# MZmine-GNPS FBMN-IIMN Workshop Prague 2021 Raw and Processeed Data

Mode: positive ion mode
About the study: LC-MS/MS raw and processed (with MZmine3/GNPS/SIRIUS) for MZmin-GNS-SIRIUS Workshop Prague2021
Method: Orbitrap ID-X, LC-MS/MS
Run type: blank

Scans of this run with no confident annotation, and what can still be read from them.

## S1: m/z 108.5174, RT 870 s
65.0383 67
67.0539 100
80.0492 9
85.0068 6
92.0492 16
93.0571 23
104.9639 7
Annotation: No formula scored well. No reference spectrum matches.

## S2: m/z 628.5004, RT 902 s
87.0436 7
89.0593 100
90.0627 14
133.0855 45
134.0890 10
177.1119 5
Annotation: Likely formula C32H66O10 ([M+NH4]+, ion C32H70NO10+). Class: Organooxygen compounds.
Peaks:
- 87.0436 = C4H7O2+
- 89.0593 = C4H9O2+
- 133.0855 = C6H13O3+
- 177.1119 = C8H17O4+
Structure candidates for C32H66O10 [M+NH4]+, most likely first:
- CCCCCCCCCCCCCCOCCOCCOCCOCCOCCOCCOCCOCCOCCO, p=0.15
- CCCCCCCCCCCCC(C)OCCOCCOCCOCCOCCOCCOCCOCCOCCO (in silico), p=0.04
- something else, p=0.81

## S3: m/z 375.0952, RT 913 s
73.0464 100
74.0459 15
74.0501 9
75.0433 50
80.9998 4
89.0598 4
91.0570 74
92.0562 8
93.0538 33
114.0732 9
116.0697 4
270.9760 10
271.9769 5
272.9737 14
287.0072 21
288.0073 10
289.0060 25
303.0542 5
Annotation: No formula scored well. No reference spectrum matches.

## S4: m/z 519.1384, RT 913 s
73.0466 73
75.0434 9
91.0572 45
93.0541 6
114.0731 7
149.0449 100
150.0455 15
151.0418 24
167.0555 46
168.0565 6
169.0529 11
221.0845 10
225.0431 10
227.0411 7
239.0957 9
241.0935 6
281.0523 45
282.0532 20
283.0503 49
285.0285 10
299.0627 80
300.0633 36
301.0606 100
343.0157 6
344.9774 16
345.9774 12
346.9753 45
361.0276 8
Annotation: No formula scored well. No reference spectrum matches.

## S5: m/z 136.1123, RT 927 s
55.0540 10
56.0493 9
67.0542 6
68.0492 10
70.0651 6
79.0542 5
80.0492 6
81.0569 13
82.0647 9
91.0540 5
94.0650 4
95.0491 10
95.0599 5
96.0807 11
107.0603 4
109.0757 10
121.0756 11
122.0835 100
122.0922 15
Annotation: Tentative composition C9H14N+. Some main peaks are unassigned, so the spectrum may be mixed.

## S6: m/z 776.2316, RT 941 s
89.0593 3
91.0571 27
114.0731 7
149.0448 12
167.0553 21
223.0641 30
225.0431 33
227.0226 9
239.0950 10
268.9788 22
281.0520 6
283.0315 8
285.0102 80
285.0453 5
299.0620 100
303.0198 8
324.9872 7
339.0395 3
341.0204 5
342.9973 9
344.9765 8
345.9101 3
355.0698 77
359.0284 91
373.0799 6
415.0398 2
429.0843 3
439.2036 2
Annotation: Likely siloxane background ion.

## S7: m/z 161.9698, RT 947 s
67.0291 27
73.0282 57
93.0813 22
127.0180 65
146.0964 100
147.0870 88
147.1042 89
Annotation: No formula scored well. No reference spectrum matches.

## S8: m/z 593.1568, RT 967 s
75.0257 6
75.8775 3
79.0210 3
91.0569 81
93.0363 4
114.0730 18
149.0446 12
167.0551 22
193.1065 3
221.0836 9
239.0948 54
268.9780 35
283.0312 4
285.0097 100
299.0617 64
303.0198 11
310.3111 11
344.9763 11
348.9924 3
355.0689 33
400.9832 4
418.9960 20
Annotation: Likely siloxane background ion.

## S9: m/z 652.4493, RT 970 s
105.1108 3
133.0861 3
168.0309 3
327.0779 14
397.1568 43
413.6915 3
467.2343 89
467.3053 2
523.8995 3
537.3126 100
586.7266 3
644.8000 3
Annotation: Candidate ion formulas, none certain: C40H63NO4P+, score 0.11. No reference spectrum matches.

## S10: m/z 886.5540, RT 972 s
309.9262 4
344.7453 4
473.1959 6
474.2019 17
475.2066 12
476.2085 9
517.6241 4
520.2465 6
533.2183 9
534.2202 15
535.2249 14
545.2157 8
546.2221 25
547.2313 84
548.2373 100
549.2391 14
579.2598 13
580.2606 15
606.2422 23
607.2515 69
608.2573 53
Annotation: Tentative composition C55H73N4O6+. What was isolated is the M+1 isotope of that ion.

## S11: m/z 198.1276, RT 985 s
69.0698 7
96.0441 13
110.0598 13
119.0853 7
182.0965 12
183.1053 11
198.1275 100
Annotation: The ion is C14H16N+. This scan alone may not settle the call.

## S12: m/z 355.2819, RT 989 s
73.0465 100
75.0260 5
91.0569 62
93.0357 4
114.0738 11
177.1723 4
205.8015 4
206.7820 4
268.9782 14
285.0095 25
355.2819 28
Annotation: Likely siloxane background ion.

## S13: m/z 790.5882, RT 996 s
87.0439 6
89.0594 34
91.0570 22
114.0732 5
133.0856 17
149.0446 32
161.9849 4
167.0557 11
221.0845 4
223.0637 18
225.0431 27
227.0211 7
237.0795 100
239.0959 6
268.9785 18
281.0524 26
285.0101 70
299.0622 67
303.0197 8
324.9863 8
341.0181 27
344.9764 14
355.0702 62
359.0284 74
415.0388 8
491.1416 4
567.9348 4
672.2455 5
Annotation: No formula scored well. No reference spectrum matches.

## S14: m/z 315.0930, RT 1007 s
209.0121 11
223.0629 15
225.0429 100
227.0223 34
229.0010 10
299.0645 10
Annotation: Likely siloxane background ion.

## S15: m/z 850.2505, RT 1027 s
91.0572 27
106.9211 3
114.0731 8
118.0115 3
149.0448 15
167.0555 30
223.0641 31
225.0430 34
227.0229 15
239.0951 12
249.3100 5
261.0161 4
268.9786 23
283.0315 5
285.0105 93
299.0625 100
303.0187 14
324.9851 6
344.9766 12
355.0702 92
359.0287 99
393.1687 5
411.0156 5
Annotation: Likely siloxane background ion.

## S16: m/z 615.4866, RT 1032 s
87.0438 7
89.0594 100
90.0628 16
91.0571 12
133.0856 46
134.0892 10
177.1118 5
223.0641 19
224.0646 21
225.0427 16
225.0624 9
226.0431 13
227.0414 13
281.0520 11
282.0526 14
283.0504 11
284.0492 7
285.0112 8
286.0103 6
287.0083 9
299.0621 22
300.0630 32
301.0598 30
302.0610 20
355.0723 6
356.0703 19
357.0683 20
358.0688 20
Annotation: No formula scored well. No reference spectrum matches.

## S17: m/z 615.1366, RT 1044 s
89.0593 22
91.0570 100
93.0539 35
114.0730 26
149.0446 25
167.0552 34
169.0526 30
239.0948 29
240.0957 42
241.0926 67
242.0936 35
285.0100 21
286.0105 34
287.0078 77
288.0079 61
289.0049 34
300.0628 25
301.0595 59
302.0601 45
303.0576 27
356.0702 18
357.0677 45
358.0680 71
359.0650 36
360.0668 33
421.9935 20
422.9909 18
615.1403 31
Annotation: No formula scored well. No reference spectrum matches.

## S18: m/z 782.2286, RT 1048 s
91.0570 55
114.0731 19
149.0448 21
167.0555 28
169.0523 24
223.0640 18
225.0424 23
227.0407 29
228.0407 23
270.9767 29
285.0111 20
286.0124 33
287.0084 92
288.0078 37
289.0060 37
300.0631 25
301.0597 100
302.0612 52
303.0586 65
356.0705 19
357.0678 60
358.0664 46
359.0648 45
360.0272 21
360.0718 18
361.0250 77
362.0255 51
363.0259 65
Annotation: No formula scored well. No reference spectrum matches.

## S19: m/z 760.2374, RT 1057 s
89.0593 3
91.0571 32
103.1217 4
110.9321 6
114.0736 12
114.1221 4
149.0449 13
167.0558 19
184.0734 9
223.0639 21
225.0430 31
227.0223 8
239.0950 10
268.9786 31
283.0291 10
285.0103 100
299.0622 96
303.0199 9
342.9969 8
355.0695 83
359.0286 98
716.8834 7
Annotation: Likely siloxane background ion.

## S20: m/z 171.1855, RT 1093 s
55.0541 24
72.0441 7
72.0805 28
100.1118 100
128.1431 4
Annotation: Likely formula C10H22N2 ([M+H]+, ion C10H23N2+).
Peaks:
- 55.0541 = C4H7+
- 72.0805 = C4H10N+ (loss of C6H13N)
- 100.1118 = C6H14N+ (loss of C4H9N)
- 128.1431 = C8H18N+ (loss of C2H5N)

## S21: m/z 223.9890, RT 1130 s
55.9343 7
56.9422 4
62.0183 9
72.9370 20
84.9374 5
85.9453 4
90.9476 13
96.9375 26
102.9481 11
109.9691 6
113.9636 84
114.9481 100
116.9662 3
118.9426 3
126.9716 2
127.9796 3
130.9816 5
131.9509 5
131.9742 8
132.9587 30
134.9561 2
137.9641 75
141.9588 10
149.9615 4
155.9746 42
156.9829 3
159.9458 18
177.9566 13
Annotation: Likely inorganic or metal-containing ion.
